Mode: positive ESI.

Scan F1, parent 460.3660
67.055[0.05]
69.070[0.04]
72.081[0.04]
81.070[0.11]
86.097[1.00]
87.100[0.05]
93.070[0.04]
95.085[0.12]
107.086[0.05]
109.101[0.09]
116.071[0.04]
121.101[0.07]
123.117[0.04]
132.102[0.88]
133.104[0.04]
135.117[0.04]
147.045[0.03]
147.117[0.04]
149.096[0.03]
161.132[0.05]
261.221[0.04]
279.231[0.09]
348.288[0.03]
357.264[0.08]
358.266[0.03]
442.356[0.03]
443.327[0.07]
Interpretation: Small ions: 161.132 C12H17+, 121.101 C9H13+, 109.101 C8H13+, 95.085 C7H11+, 86.097 C5H12N+, 81.070 C6H9+. Possible markers: 86.097 (leucine or isoleucine immonium). Tentative formulas, best first: C25H50NO6+ 0.42. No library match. It comes off at 4.1 min.

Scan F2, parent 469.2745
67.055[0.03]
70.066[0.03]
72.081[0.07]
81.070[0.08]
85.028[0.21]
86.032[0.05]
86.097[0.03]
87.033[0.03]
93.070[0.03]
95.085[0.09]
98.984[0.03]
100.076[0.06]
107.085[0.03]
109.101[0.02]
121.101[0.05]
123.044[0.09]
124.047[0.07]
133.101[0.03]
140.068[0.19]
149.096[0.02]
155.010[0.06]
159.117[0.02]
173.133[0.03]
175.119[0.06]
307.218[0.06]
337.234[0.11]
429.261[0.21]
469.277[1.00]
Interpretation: Losses from the precursor: C5H8O4 to 337.234. Small ions: 173.133 C13H17+, 159.117 C12H15+, 133.101 C10H13+, 121.101 C9H13+, 109.101 C8H13+, 107.085 C8H11+, 95.085 C7H11+, 93.070 C7H9+, 86.097 C5H12N+, 85.028 C4H5O2+, 81.070 C6H9+, 72.081 C4H10N+, 70.066 C4H8N+, 67.055 C5H7+. No formula scored well. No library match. It comes off at 4.2 min.

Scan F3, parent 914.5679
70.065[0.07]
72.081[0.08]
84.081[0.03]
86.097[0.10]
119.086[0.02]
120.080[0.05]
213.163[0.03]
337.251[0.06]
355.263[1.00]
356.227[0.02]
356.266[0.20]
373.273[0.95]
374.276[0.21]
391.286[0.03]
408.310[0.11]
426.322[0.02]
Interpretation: Small ions: 86.097 C5H12N+, 72.081 C4H10N+, 70.065 C4H8N+. No formula scored well. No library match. It comes off at 4.3 min.

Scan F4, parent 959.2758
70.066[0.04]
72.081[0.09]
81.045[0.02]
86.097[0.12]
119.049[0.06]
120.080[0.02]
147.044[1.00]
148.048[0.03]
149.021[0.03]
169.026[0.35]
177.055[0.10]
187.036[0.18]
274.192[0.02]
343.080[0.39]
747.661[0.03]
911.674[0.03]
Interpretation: Small ions: 86.097 C5H12N+, 72.081 C4H10N+. No formula scored well. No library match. It comes off at 4.4 min.

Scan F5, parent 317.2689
55.055[0.23] = C4H7+
67.055[0.30] = C5H7+
69.070[0.72] = C5H9+
81.070[0.59] = C6H9+
83.086[0.79] = C6H11+
91.054[0.37] = C7H7+
93.070[0.22] = C7H9+
95.086[0.66] = C7H11+
97.101[1.00] = C7H13+
107.085[0.37] = C8H11+
109.101[0.49] = C8H13+
111.116[0.46] = C8H15+
121.101[0.58] = C9H13+
123.117[0.26] = C9H15+
133.101[0.41] = C10H13+
135.117[0.47] = C10H15+
137.096[0.21] = C9H13O+
147.117[0.30] = C11H15+
149.060[0.28]
149.133[0.30] = C11H17+
150.063[0.25]
161.133[0.23] = C12H17+
163.148[0.24] = C12H19+
175.148[0.24]
245.226[0.33] = C18H29+ loss of H8O4
249.184[0.57]
263.237[0.49] = C18H31O+ loss of 3 H2O
281.247[0.31] = C18H33O2+ loss of 2 H2O
Interpretation: Likely 9,10-Dihydroxystearic acid, CCCCCCCCC(O)C(O)CCCCCCCC(=O)O or a close isomer (C18H36O4, [M+H]+). It comes off at 4.5 min.

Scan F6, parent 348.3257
57.070[0.02] = C4H9+
58.066[0.13] = C3H8N+
67.054[0.01]
69.070[0.04] = C5H9+
71.086[0.01]
81.070[0.04] = C6H9+
83.085[0.02]
91.054[0.44] = C7H7+
92.057[0.04]
93.070[0.01]
95.085[0.04] = C7H11+
97.101[0.02]
105.069[0.02]
109.101[0.04] = C8H13+
112.075[0.01]
119.085[0.01]
123.117[0.01]
135.116[0.01]
141.128[0.01]
145.101[0.01]
147.117[0.01]
151.076[0.01]
163.074[0.01]
191.107[0.15]
240.269[0.07] = C16H34N+
256.263[0.18] = C16H34NO+ loss of C7H8
257.267[0.02]
348.326[1.00] = C23H42NO+ precursor
Interpretation: C23H42NO+; most likely C23H42NO as [M]+. No structure assigned. It comes off at 4.8 min.
Possible structures for C23H42NO [M]+ (probability): CCCCCCCCCCCCC(O)C[N+](C)(C)Cc1ccccc1 (in silico): 0.08 | CC(O)CCCCCCCCCCCC[N+](C)(C)Cc1ccccc1 (in silico): 0.03 | not listed: 0.89

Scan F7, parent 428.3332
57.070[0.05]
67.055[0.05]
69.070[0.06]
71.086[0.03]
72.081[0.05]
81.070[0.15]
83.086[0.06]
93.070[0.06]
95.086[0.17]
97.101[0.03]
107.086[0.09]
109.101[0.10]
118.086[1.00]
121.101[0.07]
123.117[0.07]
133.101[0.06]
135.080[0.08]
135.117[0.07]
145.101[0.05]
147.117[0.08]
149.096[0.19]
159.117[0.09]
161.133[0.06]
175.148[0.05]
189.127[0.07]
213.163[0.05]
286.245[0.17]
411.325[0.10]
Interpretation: Small ions: 161.133 C12H17+, 159.117 C12H15+, 147.117 C11H15+, 135.117 C10H15+, 133.101 C10H13+, 123.117 C9H15+, 121.101 C9H13+, 118.086 C5H12NO2+, 109.101 C8H13+, 107.086 C8H11+, 95.086 C7H11+, 93.070 C7H9+, 83.086 C6H11+, 81.070 C6H9+, 72.081 C4H10N+, 69.070 C5H9+, 67.055 C5H7+, 57.070 C4H9+. No formula scored well. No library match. It comes off at 4.8 min.

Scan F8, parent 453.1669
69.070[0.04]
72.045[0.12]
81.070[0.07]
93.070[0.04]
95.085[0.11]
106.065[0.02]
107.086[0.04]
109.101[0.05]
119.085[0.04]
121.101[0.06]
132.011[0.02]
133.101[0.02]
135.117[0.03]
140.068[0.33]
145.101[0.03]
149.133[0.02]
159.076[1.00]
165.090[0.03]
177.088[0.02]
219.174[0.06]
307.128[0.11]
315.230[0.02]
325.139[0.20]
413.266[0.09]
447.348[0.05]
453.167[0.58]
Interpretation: Small ions: 121.101 C9H13+, 109.101 C8H13+, 95.085 C7H11+, 81.070 C6H9+, 72.045 C3H6NO+. No formula scored well. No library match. It comes off at 4.8 min.

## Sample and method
Species: Mus musculus
Mass spectrometer: Q Exactive
Sample: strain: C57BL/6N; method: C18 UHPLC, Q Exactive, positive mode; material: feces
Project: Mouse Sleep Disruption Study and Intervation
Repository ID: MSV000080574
